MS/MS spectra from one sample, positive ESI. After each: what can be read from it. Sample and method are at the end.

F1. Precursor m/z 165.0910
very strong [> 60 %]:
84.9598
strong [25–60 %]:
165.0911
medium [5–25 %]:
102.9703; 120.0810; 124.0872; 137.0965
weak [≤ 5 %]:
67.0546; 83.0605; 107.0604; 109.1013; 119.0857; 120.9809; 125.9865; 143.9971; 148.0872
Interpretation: Mass differences fit CO to 137.0965. Fragments with one fitting formula: 137.0965 C9H13O+, 124.0872 C6H10N3+, 120.0810 C8H10N+. Possible markers: 120.0810 (phenylalanine immonium). RT 5.3 min.

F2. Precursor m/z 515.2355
very strong [> 60 %]:
380.2021
strong [25–60 %]:
338.1552; 381.2054; 406.1814
medium [5–25 %]:
136.0397; 238.1027 [C16H13FN+]; 320.1445; 339.1585; 407.1847
weak [≤ 5 %]:
55.0547; 101.0598 [C5H9O2+]; 108.0444 [C6H6NO+]; 280.1497; 306.1288; 321.1480; 346.1240; 394.1817; 515.2354 [C31H32FN2O4+ precursor]
Interpretation: C31H32FN2O4+; most likely C31H31FN2O4 as [M+H]+. No structure assigned. RT 5.3 min.
Possible structures for C31H31FN2O4 [M+H]+ (probability): 0.16 CC(C)c1c(C(=O)Nc2ccc(O)cc2)c(-c2ccccc2)c(-c2ccc(F)cc2)n1CCCCC(=O)O (in silico); 0.84 not listed

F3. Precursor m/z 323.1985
very strong [> 60 %]:
137.0001 [C3H6O4P+]
medium [5–25 %]:
155.0105 [C3H8O5P+]; 211.0732 [C7H16O5P+]; 267.1353 [C11H24O5P+ (loss of C4H8)]
weak [≤ 5 %]:
57.0703; 69.0702; 83.0857; 109.0051; 138.0037; 193.0629; 323.1990 [C15H32O5P+ precursor]
Interpretation: Likely butyl 3-dibutoxyphosphorylpropanoate, CCCCOC(=O)CCP(=O)(OCCCC)OCCCC (C15H31O5P, [M+H]+). Class: Organic phosphonic acids and derivatives. RT 5.3 min.
Possible structures for C15H31O5P [M+H]+ (probability): 0.72 butyl 3-dibutoxyphosphorylpropanoate, CCCCOC(=O)CCP(=O)(OCCCC)OCCCC; 0.28 not listed

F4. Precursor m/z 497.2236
very strong [> 60 %]:
165.0912 [C10H13O2+]
strong [25–60 %]:
378.1867
medium [5–25 %]:
81.0700 [C6H9+]; 89.0598; 90.9767; 120.0445 [C7H6NO+]; 158.9643; 166.0945; 226.9517; 237.0950; 238.1024 [C16H13FN+]; 250.1028 [C17H13FN+]; 276.1183 [C19H15FN+]; 336.1390; 344.1081 [C22H15FNO2+]; 379.1902; 404.1649
weak [≤ 5 %]:
95.0857; 99.0441 [C5H7O2+]; 107.0857; 109.1013; 135.1174; 278.1339; 318.1292; 337.1422; 360.1752; 405.1687; 497.2246 [C31H30FN2O3+ precursor]
Interpretation: C31H30FN2O3+; most likely C31H29FN2O3 as [M+H]+. No structure assigned. This scan alone may not settle the call. RT 5.4 min.

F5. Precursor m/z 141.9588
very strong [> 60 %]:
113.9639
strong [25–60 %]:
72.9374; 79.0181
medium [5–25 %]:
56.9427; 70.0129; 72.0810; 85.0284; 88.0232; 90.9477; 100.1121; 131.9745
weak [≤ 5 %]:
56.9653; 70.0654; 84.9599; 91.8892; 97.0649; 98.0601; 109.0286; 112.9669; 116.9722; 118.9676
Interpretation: Reads as inorganic or metal-containing ion. RT 5.4 min.

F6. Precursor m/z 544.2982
very strong [> 60 %]:
380.2020 [C15H30N3O8+]
strong [25–60 %]:
338.1552 [C12H24N3O8+]
medium [5–25 %]:
89.0597 [C4H9O2+]; 133.0862 [C6H13O3+]; 165.0910 [C10H13O2+]; 238.1026; 320.1451 [C12H22N3O7+]; 339.1588; 381.2052; 406.1816 [C16H28N3O9+]; 499.2390 [C22H35N4O9+ (loss of C2H7N)]; 500.2415
weak [≤ 5 %]:
55.0547; 87.0442; 91.8876; 101.0596; 239.1066; 245.0475; 276.1179; 321.1496; 333.2005; 341.2064; 346.1244 [C13H20N3O8+]; 362.1917; 384.2636; 407.1854
Interpretation: Tentative composition C24H42N5O9+. This spectrum alone may not be enough to confirm it. RT 5.4 min.
Possible structures for C24H41N5O9 [M+H]+ (probability): 0.10 CC(C)C(N)C(=O)NC(C(=O)NC(C(=O)N1CCCC1C(=O)NC(CCC(=O)O)C(=O)O)C(C)O)C(C)C (in silico); 0.90 not listed

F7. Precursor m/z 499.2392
very strong [> 60 %]:
380.2020
strong [25–60 %]:
338.1550; 381.2053
medium [5–25 %]:
120.0445 [C7H6NO+]; 238.1026 [C16H13FN+]; 320.1445; 321.1480; 339.1584; 406.1812
weak [≤ 5 %]:
55.0547 [C4H7+]; 83.0492; 92.0495; 101.0598 [C5H9O2+]; 237.0945; 239.1060; 276.1183; 280.1496; 292.1498; 306.1289; 346.1237 [C22H17FNO2+]; 382.2082; 407.1844; 499.2392 [C31H32FN2O3+ precursor]
Interpretation: Likely CC(C)c1c(C(=O)Nc2ccccc2)c(-c2ccccc2)c(-c2ccc(F)cc2)n1CCCCC(=O)O (C31H31FN2O3, [M+H]+). Class: Pyrroles. RT 5.4 min.
Possible structures for C31H31FN2O3 [M+H]+ (probability): 0.74 CC(C)c1c(C(=O)Nc2ccccc2)c(-c2ccccc2)c(-c2ccc(F)cc2)n1CCCCC(=O)O; 0.26 not listed

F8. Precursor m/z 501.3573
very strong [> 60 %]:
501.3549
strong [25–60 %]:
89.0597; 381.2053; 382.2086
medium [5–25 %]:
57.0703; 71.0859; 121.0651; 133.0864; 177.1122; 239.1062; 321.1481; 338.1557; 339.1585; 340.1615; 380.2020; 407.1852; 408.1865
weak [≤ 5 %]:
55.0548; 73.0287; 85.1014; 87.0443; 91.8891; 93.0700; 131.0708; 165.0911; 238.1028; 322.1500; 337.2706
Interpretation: Fragments with one fitting formula: 133.0864 C6H13O3+, 131.0708 C6H11O3+, 121.0651 C8H9O+, 93.0700 C7H9+, 89.0597 C4H9O2+, 87.0443 C4H7O2+, 85.1014 C6H13+, 73.0287 C3H5O2+, 71.0859 C5H11+, 57.0703 C4H9+, 55.0548 C4H7+. Possible markers: 133.0864 (polyethylene glycol unit), 89.0597 (polyethylene glycol unit). RT 5.4 min.

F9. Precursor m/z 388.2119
very strong [> 60 %]:
165.0912 [C10H13O2+]
medium [5–25 %]:
69.0702 [C5H9+]; 81.0700 [C6H9+]; 83.0856 [C6H11+]; 89.0598; 95.0855 [C7H11+]; 97.0648 [C6H9O+]; 97.1011 [C7H13+]; 105.0333 [C7H5O+]; 107.0856 [C8H11+]; 109.1014 [C8H13+]; 121.1013 [C9H13+]; 123.0807 [C8H11O+]; 135.1170 [C10H15+]; 149.0961 [C10H13O+]; 151.0754 [C9H11O2+]; 163.0752 [C10H11O2+]; 163.1119 [C11H15O+]; 177.0912 [C11H13O2+]; 189.0915 [C12H13O2+]; 191.1072 [C12H15O2+]; 199.1119 [C14H15O+]; 203.1071 [C13H15O2+]; 205.1227 [C13H17O2+]; 231.1381 [C15H19O2+]; 343.2636; 371.2596
weak [≤ 5 %]:
166.0943
Interpretation: C22H30NO5+; most likely C22H26O5 as [M+NH4]+. No structure assigned. RT 5.5 min.

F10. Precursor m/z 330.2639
very strong [> 60 %]:
149.0599 [C9H9O2+]
strong [25–60 %]:
76.0395 [C2H6NO2+]
medium [5–25 %]:
55.0547 [C4H7+]; 57.0704 [C4H9+]; 67.0546 [C5H7+]; 69.0702 [C5H9+]; 71.0859 [C5H11+]; 81.0701 [C6H9+]; 83.0856 [C6H11+]; 90.9766; 91.8893; 93.0700 [C7H9+]; 95.0856 [C7H11+]; 97.0650 [C6H9O+]; 97.1013 [C7H13+]; 107.0856 [C8H11+]; 109.1012 [C8H13+]; 121.1015 [C9H13+]; 125.0964 [C8H13O+]; 127.1119 [C8H15O+]; 135.1169 [C10H15+]; 139.1121 [C9H15O+]; 277.2168 [C18H29O2+ (loss of 2 H2O + NH3)]; 312.2531 [C18H34NO3+ (loss of H2O)]
weak [≤ 5 %]:
80.9480; 91.8868; 183.1388 [C11H19O2+]; 295.2273 [C18H31O3+ (loss of H2O + NH3)]
Interpretation: C18H36NO4+; most likely C18H35NO4 as [M+H]+. No structure assigned. Class: Carboxylic acids and derivatives. RT 5.6 min.
Possible structures for C18H35NO4 [M+H]+ (probability): 0.28 3-hydroxyhexadecanoyl glycine, CCCCCCCCCCCCCC(O)CC(=O)NCC(=O)O; 0.72 not listed

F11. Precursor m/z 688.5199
very strong [> 60 %]:
89.0598 [C4H9O2+]
strong [25–60 %]:
57.0704 [C4H9+]; 71.0858 [C5H11+]; 85.1013 [C6H13+]; 133.0862 [C6H13O3+]
medium [5–25 %]:
73.0651 [C4H9O+]; 87.0441 [C4H7O2+]; 99.1169 [C7H15+]; 117.0912 [C6H13O2+]; 177.1125 [C8H17O4+]
weak [≤ 5 %]:
91.8885; 97.1012 [C7H13+]; 107.0704; 110.1347; 111.1168; 133.1770; 134.0900; 251.0468; 356.2991; 410.2018; 432.9941; 434.1082; 445.1826; 482.7730; 490.0449; 531.7382; 535.2686; 596.5139
Interpretation: Tentatively CCCCCCCCCCCCOCCOCCOCCOCCOCCOCCOCCOCCOCCOCCOCCO or a related isomer (C34H70O12, [M+NH4]+). Class: Organooxygen compounds. RT 5.6 min.
Possible structures for C34H70O12 [M+NH4]+ (probability): 0.55 CCCCCCCCCCCCOCCOCCOCCOCCOCCOCCOCCOCCOCCOCCOCCO; 0.45 not listed

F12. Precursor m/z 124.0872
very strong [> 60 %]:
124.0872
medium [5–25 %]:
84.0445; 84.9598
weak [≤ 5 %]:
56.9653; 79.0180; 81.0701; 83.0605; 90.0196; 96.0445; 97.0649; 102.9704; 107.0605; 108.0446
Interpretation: Tentative composition C6H10N3+. This spectrum alone may not be enough to confirm it. RT 5.6 min.

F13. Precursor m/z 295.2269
very strong [> 60 %]:
90.9767
strong [25–60 %]:
158.9642; 277.2164 [C18H29O2+ (loss of H2O)]
medium [5–25 %]:
57.0704 [C4H9+]; 67.0546 [C5H7+]; 69.0702 [C5H9+]; 71.0858 [C5H11+]; 79.0544 [C6H7+]; 81.0336 [C5H5O+]; 81.0700 [C6H9+]; 83.0856 [C6H11+]; 91.0543 [C7H7+]; 93.0699 [C7H9+]; 95.0491 [C6H7O+]; 95.0856 [C7H11+]; 99.0805 [C6H11O+]; 105.0700 [C8H9+]; 107.0857 [C8H11+]; 109.1013 [C8H13+]; 121.1013 [C9H13+]; 125.0965 [C8H13O+]; 133.1016 [C10H13+]; 135.1170 [C10H15+]; 147.1171 [C11H15+]; 151.1119 [C10H15O+]; 161.1326 [C12H17+]; 179.1433 [C12H19O+]; 226.9514
Interpretation: C18H31O3+; most likely C18H30O3 as [M+H]+. No structure assigned. RT 5.6 min.

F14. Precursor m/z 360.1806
very strong [> 60 %]:
163.0753 [C10H11O2+]
strong [25–60 %]:
105.0336 [C7H5O+]
medium [5–25 %]:
164.0788
weak [≤ 5 %]:
106.0369
Interpretation: Tentatively Di(propylene glycol) dibenzoate, CC(COCC(C)OC(=O)c1ccccc1)OC(=O)c1ccccc1 (C20H22O5, [M+NH4]+). Class: Benzene and substituted derivatives. RT 5.6 min.
Possible structures for C20H22O5 [M+NH4]+ (probability): 0.63 Di(propylene glycol) dibenzoate, CC(COCC(C)OC(=O)c1ccccc1)OC(=O)c1ccccc1; 0.14 2-(2-benzoyloxypropoxy)propyl benzoate, CC(COC(=O)c1ccccc1)OCC(C)OC(=O)c1ccccc1; 0.06 2-(1-benzoyloxypropan-2-yloxy)propyl benzoate, CC(COC(=O)c1ccccc1)OC(C)COC(=O)c1ccccc1; 0.04 3-(3-benzoyloxypropoxy)propyl benzoate, O=C(OCCCOCCCOC(=O)c1ccccc1)c1ccccc1; 0.13 not listed

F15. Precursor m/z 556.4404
very strong [> 60 %]:
89.0597 [C4H9O2+]
strong [25–60 %]:
57.0703 [C4H9+]; 71.0858 [C5H11+]; 85.1013 [C6H13+]; 133.0862 [C6H13O3+]
medium [5–25 %]:
69.0701 [C5H9+]; 73.0651 [C4H9O+]; 87.0442 [C4H7O2+]; 111.1169 [C8H15+]; 177.1123 [C8H17O4+]
weak [≤ 5 %]:
59.0496; 83.0856; 90.0631; 90.9766; 97.1013 [C7H13+]; 99.1169; 117.0912 [C6H13O2+]; 134.0895; 221.1382; 301.2733; 371.2279; 539.4142
Interpretation: Likely Octaethylene glycol monododecyl ether, CCCCCCCCCCCCOCCOCCOCCOCCOCCOCCOCCOCCO or a close isomer (C28H58O9, [M+NH4]+). Class: Organooxygen compounds. RT 5.7 min.
Possible structures for C28H58O9 [M+NH4]+ (probability): 0.74 Octaethylene glycol monododecyl ether, CCCCCCCCCCCCOCCOCCOCCOCCOCCOCCOCCOCCO; 0.26 not listed

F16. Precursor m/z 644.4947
very strong [> 60 %]:
89.0597 [C4H9O2+]
strong [25–60 %]:
57.0704 [C4H9+]; 71.0858 [C5H11+]; 85.1013 [C6H13+]; 133.0862 [C6H13O3+]
medium [5–25 %]:
73.0651 [C4H9O+]; 87.0441 [C4H7O2+]; 117.0912 [C6H13O2+]; 177.1124 [C8H17O4+]
weak [≤ 5 %]:
69.0702 [C5H9+]; 73.0286; 83.0856; 90.0631; 91.8893; 97.1012 [C7H13+]; 99.1169; 107.0704; 111.1170; 131.0705; 134.0898
Interpretation: Tentatively CCCCCCCCCCCCOCCOCCOCCOCCOCCOCCOCCOCCOCCOCCO or a related isomer (C32H66O11, [M+NH4]+). Class: Organooxygen compounds. RT 5.7 min.
Possible structures for C32H66O11 [M+NH4]+ (probability): 0.54 CCCCCCCCCCCCOCCOCCOCCOCCOCCOCCOCCOCCOCCOCCO; 0.46 not listed

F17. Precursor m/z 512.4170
very strong [> 60 %]:
89.0597 [C4H9O2+]; 133.0862 [C6H13O3+]
strong [25–60 %]:
57.0704 [C4H9+]; 71.0858 [C5H11+]; 85.1013 [C6H13+]
medium [5–25 %]:
69.0702 [C5H9+]; 87.0441 [C4H7O2+]; 111.1171 [C8H15+]; 177.1124 [C8H17O4+]
weak [≤ 5 %]:
83.0857 [C6H11+]; 90.0630; 95.0855; 97.1012; 99.1170; 117.0911; 128.8436; 129.1492; 141.0816; 146.8634; 149.0957; 154.1988; 200.0368; 274.2031; 327.2014; 329.1400; 354.8596; 431.7943; 495.3868
Interpretation: Tentatively Dodecylheptaglycol, CCCCCCCCCCCCOCCOCCOCCOCCOCCOCCOCCO or a related isomer (C26H54O8, [M+NH4]+). Class: Organooxygen compounds. RT 5.7 min.
Possible structures for C26H54O8 [M+NH4]+ (probability): 0.53 Dodecylheptaglycol, CCCCCCCCCCCCOCCOCCOCCOCCOCCOCCOCCO; 0.47 not listed

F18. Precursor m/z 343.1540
very strong [> 60 %]:
105.0336 [C7H5O+]; 163.0753 [C10H11O2+]
medium [5–25 %]:
164.0787
weak [≤ 5 %]:
106.0369
Interpretation: Tentatively Di(propylene glycol) dibenzoate, CC(COCC(C)OC(=O)c1ccccc1)OC(=O)c1ccccc1 (C20H22O5, [M+H]+). Class: Benzene and substituted derivatives. RT 5.7 min.
Possible structures for C20H22O5 [M+H]+ (probability): 0.61 Di(propylene glycol) dibenzoate, CC(COCC(C)OC(=O)c1ccccc1)OC(=O)c1ccccc1; 0.11 2-(2-benzoyloxypropoxy)propyl benzoate, CC(COC(=O)c1ccccc1)OCC(C)OC(=O)c1ccccc1; 0.10 3-(3-benzoyloxypropoxy)propyl benzoate, O=C(OCCCOCCCOC(=O)c1ccccc1)c1ccccc1; 0.09 2-(1-benzoyloxypropan-2-yloxy)propyl benzoate, CC(COC(=O)c1ccccc1)OC(C)COC(=O)c1ccccc1; 0.09 not listed

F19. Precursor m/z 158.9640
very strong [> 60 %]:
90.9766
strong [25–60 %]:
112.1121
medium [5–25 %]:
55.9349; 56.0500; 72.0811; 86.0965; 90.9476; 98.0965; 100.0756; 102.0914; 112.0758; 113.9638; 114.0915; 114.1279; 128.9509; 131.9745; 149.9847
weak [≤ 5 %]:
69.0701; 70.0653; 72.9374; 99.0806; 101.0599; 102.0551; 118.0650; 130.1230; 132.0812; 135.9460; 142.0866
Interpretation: Reads as inorganic or metal-containing ion. This scan alone may not settle the call. RT 5.7 min.

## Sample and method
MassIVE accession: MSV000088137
